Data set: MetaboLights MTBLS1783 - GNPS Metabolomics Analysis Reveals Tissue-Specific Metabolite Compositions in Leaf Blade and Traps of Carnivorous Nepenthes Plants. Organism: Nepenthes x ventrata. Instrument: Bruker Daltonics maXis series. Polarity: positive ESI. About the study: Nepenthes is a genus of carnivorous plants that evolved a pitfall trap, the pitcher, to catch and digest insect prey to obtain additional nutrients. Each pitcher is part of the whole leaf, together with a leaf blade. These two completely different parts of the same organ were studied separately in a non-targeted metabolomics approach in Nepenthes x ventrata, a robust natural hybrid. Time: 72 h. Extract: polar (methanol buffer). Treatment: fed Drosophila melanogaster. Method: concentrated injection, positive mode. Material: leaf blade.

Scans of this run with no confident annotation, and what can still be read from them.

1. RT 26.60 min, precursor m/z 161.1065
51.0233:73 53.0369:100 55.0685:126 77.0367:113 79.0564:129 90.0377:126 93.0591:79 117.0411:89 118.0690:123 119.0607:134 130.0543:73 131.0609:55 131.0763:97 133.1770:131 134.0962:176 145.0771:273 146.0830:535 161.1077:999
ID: C10H13N2+; most likely C10H12N2 as [M+H]+. No structure assigned.

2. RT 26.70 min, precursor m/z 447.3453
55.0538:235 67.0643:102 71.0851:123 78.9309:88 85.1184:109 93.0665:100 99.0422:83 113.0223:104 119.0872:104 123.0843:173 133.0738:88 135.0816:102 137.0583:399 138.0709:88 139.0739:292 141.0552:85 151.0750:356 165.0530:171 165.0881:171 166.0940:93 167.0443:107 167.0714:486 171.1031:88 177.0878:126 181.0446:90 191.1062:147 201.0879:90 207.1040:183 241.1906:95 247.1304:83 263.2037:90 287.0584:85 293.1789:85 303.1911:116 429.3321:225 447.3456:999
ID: Composition C28H47O4+; not identified further. This scan alone may not settle the call.

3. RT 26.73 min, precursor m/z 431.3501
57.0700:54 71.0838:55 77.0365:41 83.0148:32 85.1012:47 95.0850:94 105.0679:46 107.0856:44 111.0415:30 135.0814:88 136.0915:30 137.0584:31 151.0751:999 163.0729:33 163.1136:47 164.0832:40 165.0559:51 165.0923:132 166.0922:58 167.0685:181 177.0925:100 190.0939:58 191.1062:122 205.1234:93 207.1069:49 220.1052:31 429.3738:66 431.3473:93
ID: Composition C28H47O3+; not identified further. This scan alone may not settle the call. Estimated probability 0.92.
Annotated peaks: 57.0700 = C4H9+; 85.1012 = C6H13+; 95.0850 = C7H11+; 107.0856 = C8H11+; 151.0751 = C9H11O2+; 191.1062 = C12H15O2+; 431.3473 = C28H47O3+ (precursor)

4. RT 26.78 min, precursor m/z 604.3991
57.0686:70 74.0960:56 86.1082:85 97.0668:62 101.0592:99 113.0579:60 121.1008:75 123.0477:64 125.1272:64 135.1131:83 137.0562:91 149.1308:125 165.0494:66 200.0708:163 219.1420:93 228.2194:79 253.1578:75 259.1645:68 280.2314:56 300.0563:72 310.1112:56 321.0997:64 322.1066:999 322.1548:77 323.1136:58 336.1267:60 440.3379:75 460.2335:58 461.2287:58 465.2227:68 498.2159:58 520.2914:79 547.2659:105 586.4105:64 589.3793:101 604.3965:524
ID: By mass alone: 121.1008 C9H13+, 74.0960 C4H12N+.

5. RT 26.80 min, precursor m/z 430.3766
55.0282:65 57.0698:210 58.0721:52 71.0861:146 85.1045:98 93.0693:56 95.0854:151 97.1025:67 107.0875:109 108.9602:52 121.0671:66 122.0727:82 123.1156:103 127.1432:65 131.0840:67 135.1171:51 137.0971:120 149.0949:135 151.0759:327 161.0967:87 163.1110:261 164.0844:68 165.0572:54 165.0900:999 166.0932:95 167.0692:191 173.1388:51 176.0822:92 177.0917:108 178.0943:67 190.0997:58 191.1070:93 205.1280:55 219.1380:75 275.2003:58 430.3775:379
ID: By mass alone: 173.1388 C7H17N4O+, 151.0759 C9H11O2+, 135.1171 C10H15+, 95.0854 C7H11+, 93.0693 C7H9+, 71.0861 C5H11+, 57.0698 C4H9+, 55.0282 C2H3N2+.

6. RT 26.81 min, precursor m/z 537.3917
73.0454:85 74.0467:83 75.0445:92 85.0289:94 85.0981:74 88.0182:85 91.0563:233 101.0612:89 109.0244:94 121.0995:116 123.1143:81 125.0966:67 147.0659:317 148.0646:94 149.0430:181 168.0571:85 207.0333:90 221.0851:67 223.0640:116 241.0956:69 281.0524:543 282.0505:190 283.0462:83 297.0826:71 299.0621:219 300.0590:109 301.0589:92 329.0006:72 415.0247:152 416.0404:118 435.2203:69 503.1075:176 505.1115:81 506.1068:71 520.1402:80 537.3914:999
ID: By mass alone: 125.0966 C8H13O+, 85.0289 C4H5O2+, 75.0445 C3H7O2+.

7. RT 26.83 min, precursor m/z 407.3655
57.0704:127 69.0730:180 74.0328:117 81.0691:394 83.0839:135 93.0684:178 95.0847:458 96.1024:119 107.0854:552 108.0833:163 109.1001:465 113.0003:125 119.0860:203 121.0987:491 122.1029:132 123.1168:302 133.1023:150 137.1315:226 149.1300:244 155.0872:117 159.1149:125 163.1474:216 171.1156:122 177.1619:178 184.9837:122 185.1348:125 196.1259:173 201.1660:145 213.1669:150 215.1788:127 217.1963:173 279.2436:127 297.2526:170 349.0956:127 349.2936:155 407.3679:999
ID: Composition C30H47+; not identified further.

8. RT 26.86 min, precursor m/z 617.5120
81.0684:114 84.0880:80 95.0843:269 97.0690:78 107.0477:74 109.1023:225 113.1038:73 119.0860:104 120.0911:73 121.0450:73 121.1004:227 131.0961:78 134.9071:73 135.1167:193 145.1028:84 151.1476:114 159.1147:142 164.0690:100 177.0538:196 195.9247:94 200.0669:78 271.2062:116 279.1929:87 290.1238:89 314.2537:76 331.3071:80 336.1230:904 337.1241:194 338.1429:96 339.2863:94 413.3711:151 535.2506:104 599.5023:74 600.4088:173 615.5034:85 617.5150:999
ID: Ion formula probably C39H69O5+.

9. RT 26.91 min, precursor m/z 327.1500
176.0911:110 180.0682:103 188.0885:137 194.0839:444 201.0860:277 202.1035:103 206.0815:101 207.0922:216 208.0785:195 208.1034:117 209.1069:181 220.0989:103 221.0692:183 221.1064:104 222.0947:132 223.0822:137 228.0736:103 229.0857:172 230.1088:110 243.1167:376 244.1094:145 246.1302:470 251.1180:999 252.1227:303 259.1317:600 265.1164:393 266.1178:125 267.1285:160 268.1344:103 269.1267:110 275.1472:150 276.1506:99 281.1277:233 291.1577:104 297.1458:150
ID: Likely calcium adduct ion: CaC13H27N4OS+. Estimated probability 0.53.

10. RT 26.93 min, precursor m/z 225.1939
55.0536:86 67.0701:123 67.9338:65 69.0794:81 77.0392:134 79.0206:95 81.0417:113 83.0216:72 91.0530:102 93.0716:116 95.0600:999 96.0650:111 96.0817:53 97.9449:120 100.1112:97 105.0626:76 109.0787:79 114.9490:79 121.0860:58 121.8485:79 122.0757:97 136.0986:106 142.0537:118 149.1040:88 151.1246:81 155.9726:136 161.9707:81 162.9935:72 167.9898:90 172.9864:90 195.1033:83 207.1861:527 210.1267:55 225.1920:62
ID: C13H25N2O+; most likely C13H24N2O as [M+H]+. No structure assigned. This scan alone may not settle the call. Estimated probability 0.78.
Annotated peaks: 55.0536 = C4H7+; 77.0392 = C6H5+; 91.0530 = C7H7+; 95.0600 = C5H7N2+; 100.1112 = C6H14N+; 136.0986 = C8H12N2+•; 207.1861 = C13H23N2+

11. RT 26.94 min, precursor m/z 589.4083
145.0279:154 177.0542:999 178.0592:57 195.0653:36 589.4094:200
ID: Ion formula probably C35H57O7+. Estimated probability 0.80.
Annotated peaks: 145.0279 = C9H5O2+; 177.0542 = C10H9O3+; 589.4094 = C35H57O7+ (precursor)

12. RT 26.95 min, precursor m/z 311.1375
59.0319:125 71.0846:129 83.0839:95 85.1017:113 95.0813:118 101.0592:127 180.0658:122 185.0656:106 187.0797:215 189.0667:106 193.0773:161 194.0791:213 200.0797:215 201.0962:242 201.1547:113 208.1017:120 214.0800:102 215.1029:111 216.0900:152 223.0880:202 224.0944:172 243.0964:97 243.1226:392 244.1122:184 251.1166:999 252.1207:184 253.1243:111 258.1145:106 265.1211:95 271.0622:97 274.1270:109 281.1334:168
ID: C18H19N2O3+; most likely C18H18N2O3 as [M+H]+. No structure assigned.

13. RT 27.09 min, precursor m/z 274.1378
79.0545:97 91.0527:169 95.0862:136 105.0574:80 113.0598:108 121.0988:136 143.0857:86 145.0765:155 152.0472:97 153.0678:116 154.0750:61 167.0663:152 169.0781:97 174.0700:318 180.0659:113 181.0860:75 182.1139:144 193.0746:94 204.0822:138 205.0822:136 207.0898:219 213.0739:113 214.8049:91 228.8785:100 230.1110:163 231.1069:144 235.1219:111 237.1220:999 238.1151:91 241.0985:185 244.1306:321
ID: By mass alone: 143.0857 C11H11+, 95.0862 C7H11+, 79.0545 C6H7+.

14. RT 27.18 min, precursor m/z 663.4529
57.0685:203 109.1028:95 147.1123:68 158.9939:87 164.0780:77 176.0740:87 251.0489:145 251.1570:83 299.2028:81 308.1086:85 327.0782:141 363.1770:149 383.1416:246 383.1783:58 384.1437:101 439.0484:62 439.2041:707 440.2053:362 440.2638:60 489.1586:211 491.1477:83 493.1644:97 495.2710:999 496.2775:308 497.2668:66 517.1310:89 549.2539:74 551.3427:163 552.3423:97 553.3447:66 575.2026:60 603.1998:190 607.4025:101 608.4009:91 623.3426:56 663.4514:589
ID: Composition C42H64O4P+; not identified further. This scan alone may not settle the call.

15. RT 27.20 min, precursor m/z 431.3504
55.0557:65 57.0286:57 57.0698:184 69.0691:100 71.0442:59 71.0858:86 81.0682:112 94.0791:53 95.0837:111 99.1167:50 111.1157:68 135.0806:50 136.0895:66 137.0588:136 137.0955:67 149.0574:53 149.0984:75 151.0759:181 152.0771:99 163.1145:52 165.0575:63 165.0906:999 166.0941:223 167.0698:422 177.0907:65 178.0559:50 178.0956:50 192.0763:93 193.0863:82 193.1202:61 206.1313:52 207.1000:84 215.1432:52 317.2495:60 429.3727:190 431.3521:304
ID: Composition C28H47O3+; not identified further. This scan alone may not settle the call. Estimated probability 0.96.
Annotated peaks: 57.0698 = C4H9+; 69.0691 = C5H9+; 71.0858 = C5H11+; 99.1167 = C7H15+; 111.1157 = C8H15+; 135.0806 = C9H11O+; 137.0588 = C8H9O2+; 137.0955 = C9H13O+; 151.0759 = C9H11O2+; 165.0906 = C10H13O2+; 167.0698 = C9H11O3+; 177.0907 = C11H13O2+; 193.0863 = C11H13O3+; 207.1000 = C12H15O3+; 215.1432 = C15H19O+; 431.3521 = C28H47O3+ (precursor)

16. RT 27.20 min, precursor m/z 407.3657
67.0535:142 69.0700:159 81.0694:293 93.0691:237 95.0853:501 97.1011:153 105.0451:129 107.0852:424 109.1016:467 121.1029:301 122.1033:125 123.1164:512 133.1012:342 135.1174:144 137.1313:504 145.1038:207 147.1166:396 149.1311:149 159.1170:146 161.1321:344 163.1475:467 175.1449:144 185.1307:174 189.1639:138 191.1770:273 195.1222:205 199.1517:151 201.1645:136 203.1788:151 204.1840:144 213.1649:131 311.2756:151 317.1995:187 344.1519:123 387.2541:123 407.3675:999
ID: Composition C30H47+; not identified further. This scan alone may not settle the call. Estimated probability 0.90.
Chance of each structure: Betulin, C=C(C)C1CCC2(CO)CCC3(C)C(CCC4C5(C)CCC(O)C(C)(C)C5CCC43C)C12 as [M+H-2H2O]+ (21%); Lupenone, C=C(C)C1CCC2(C)CCC3(C)C(CCC4C5(C)CCC(=O)C(C)(C)C5CCC43C)C12 as [M+H-H2O]+ (3%); none of these (76%)
Annotated peaks: 67.0535 = C5H7+; 69.0700 = C5H9+; 81.0694 = C6H9+; 93.0691 = C7H9+; 95.0853 = C7H11+; 97.1011 = C7H13+; 107.0852 = C8H11+; 109.1016 = C8H13+; 123.1164 = C9H15+; 133.1012 = C10H13+; 135.1174 = C10H15+; 137.1313 = C10H17+; 147.1166 = C11H15+; 149.1311 = C11H17+; 159.1170 = C12H15+; 161.1321 = C12H17+; 163.1475 = C12H19+; 189.1639 = C14H21+; 201.1645 = C15H21+; 203.1788 = C15H23+; 407.3675 = C30H47+ (precursor)
